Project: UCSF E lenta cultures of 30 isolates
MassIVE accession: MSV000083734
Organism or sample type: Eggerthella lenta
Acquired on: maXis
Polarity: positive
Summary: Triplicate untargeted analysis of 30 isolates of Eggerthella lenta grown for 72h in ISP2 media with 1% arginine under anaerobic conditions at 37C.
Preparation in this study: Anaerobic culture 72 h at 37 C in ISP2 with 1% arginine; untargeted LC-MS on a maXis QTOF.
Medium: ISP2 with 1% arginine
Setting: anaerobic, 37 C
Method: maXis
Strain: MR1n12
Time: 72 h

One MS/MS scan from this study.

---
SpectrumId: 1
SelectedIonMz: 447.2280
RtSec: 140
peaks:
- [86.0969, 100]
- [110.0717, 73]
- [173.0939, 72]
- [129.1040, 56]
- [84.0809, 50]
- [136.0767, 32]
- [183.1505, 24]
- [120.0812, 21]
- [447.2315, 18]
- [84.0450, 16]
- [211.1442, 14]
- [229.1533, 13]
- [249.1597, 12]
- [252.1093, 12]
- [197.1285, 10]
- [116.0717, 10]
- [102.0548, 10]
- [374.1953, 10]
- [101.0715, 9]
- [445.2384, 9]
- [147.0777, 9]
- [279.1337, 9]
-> Small ions: 136.0767 C8H10NO+, 120.0812 C8H10N+, 116.0717 C5H10NO2+, 102.0548 C4H8NO2+, 101.0715 C4H9N2O+, 86.0969 C5H12N+, 84.0809 C5H10N+, 84.0450 C4H6NO+. Formula: undetermined. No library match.
